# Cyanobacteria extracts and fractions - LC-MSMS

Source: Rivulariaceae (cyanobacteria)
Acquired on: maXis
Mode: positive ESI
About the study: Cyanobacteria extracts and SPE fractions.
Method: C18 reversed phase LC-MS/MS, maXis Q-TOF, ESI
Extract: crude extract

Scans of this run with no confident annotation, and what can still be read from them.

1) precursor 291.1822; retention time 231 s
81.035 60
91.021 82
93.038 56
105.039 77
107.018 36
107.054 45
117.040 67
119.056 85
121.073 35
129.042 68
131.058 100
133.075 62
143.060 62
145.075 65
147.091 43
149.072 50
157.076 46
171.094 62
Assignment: Small ions: 157.076 C10H9N2+, 81.035 C5H5O+.

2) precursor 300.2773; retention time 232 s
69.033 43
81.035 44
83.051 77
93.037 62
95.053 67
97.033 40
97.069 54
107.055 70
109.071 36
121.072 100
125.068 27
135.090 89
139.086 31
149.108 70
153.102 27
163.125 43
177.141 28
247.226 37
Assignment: Unassigned.

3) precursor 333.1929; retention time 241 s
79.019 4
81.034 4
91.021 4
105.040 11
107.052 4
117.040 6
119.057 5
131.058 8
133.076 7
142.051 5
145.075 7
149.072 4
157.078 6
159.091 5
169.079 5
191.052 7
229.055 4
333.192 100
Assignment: Small ions: 133.076 C8H9N2+, 79.019 C5H3O+.

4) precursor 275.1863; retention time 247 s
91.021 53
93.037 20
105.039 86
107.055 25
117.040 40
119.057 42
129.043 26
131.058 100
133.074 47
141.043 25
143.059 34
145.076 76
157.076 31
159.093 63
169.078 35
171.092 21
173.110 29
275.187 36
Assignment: Unknown.

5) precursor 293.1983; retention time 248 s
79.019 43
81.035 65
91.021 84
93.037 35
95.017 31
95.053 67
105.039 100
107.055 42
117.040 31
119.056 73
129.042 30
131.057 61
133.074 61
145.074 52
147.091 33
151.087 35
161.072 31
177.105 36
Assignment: Small ions: 79.019 C5H3O+.

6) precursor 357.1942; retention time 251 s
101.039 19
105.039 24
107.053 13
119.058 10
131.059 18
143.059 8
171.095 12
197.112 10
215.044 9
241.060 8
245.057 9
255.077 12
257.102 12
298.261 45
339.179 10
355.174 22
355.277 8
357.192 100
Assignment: Losses from the precursor: H2O to 339.179. Small ions: 101.039 C8H5+.

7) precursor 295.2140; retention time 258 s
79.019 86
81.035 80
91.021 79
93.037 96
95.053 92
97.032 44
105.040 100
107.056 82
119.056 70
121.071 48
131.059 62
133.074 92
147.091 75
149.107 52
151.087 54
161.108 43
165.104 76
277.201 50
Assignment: Losses from the precursor: H2O to 277.201. Small ions: 79.019 C5H3O+.

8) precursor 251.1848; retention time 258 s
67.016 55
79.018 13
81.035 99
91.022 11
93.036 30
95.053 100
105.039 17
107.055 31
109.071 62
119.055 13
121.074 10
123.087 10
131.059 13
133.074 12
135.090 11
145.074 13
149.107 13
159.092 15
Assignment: Small ions: 149.107 C9H13N2+.

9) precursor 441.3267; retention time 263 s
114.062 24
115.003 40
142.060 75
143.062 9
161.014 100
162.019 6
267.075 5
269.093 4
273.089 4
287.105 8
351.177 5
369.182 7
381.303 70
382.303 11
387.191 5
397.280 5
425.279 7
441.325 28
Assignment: Losses from the precursor: C2H4O2 to 381.303. Small ions: 142.060 C5H8N3O2+, 115.003 C4H3O4+.

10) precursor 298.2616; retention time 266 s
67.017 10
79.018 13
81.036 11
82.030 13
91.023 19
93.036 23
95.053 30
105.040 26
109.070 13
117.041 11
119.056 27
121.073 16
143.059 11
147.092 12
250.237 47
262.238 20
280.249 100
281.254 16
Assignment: Losses from the precursor: H2O to 280.249, 2 H2O to 262.238. Small ions: 79.018 C5H3O+.

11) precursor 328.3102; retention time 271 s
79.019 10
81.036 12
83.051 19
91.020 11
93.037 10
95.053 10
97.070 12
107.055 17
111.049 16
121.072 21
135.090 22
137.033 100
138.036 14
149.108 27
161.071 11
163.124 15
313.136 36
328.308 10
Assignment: Small ions: 79.019 C5H3O+.

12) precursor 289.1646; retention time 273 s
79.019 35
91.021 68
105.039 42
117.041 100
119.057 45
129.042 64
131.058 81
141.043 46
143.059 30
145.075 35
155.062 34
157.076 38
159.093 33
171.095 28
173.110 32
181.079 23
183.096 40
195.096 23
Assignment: Small ions: 79.019 C5H3O+.

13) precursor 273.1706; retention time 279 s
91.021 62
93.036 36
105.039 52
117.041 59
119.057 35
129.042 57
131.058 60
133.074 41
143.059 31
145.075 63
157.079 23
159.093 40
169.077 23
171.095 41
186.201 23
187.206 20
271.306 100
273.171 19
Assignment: No annotation.

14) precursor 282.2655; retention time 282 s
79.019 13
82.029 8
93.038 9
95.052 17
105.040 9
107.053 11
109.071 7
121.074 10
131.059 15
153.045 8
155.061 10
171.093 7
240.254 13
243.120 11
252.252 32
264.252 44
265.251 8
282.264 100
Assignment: Losses from the precursor: H2O to 264.252, CH2O to 252.252. Small ions: 82.029 C4H4NO+, 79.019 C5H3O+.

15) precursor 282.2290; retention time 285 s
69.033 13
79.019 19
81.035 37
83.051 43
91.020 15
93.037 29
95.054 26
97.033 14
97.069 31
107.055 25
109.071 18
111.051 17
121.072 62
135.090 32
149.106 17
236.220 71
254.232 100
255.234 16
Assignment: Losses from the precursor: CO to 254.232, CH2O2 to 236.220. Small ions: 81.035 C5H5O+, 79.019 C5H3O+.

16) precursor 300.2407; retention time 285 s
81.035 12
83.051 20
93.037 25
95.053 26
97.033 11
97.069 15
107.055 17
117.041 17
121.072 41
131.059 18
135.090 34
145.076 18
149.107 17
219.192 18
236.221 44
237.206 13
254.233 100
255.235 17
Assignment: Losses from the precursor: CH2O2 to 254.233, CH2O2 + H2O to 236.221.

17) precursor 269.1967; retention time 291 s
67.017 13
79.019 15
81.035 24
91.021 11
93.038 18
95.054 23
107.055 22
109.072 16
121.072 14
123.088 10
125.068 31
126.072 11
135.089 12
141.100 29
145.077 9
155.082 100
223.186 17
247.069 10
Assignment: Small ions: 81.035 C5H5O+.

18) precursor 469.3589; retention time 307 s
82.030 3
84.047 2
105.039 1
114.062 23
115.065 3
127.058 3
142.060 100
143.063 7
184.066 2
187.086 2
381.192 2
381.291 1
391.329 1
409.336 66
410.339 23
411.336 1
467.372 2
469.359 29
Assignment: Losses from the precursor: C2H4O2 to 409.336. Small ions: 142.060 C5H8N3O2+.

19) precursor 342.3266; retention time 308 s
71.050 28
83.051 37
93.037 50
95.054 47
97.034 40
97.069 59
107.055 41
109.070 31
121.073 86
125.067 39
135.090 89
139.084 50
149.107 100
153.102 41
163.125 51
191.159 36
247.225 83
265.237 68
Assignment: Unassigned.

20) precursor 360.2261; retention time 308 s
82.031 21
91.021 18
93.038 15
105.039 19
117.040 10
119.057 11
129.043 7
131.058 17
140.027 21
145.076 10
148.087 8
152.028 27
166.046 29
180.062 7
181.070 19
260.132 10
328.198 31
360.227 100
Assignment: Losses from the precursor: CH4O to 328.198.

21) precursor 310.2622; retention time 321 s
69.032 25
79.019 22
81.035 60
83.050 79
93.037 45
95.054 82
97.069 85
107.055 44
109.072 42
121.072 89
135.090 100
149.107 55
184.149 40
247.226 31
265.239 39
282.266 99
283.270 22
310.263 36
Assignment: Losses from the precursor: CO to 282.266, CH3NO to 265.239. Small ions: 79.019 C5H3O+.

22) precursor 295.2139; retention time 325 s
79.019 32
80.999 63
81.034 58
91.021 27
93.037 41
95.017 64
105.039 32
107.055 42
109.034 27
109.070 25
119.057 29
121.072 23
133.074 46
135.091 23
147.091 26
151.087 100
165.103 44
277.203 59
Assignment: Small ions: 81.034 C5H5O+, 79.019 C5H3O+.

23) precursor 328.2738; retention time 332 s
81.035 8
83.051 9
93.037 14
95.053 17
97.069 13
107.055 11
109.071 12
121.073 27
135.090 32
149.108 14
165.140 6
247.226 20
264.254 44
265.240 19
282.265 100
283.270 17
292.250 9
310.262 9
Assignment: Losses from the precursor: CH2O2 to 282.265, CH2O2 + H2O to 264.254. Small ions: 165.140 C10H17N2+.

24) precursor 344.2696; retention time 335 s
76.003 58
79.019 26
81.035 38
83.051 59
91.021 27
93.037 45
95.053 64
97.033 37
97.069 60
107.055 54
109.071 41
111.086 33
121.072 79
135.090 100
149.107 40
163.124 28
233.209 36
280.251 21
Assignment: Losses from the precursor: CH2O2 + H2O to 280.251.

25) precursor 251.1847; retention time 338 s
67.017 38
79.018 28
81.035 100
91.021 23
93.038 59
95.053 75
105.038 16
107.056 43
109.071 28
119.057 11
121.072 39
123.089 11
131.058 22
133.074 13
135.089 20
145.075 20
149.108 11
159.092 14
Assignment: Unassigned.
